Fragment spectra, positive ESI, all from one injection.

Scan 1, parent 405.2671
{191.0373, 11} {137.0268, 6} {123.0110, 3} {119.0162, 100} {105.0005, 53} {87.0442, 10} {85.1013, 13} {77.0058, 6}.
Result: Low-mass fragments fit 87.0442 C4H7O2+, 85.1013 C6H13+. No confident formula. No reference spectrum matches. tR 669 s.

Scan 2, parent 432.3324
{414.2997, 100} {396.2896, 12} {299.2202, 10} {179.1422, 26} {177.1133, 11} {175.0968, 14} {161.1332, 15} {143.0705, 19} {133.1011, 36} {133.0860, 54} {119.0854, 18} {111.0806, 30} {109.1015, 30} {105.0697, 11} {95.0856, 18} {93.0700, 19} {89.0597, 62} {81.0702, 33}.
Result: Low-mass fragments fit 143.0705 C7H11O3+, 133.1011 C10H13+, 133.0860 C6H13O3+, 119.0854 C9H11+, 111.0806 C7H11O+, 109.1015 C8H13+, 105.0697 C8H9+, 95.0856 C7H11+, 93.0700 C7H9+, 89.0597 C4H9O2+, 81.0702 C6H9+. No confident formula. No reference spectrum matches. tR 670 s.

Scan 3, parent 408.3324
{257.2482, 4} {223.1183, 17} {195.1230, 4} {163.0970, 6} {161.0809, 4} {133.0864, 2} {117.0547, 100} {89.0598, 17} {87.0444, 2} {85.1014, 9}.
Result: Low-mass fragments fit 117.0547 C5H9O3+, 89.0598 C4H9O2+, 85.1014 C6H13+. No confident formula. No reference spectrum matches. tR 670 s.

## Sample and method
Source given for the study: environmental samples
Mass spectrometer: Q Exactive
Preparation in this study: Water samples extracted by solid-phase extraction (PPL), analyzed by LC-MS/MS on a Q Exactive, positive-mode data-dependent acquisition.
Extract: solid-phase extraction (PPL)
Setting: coral reef, Moorea
Material: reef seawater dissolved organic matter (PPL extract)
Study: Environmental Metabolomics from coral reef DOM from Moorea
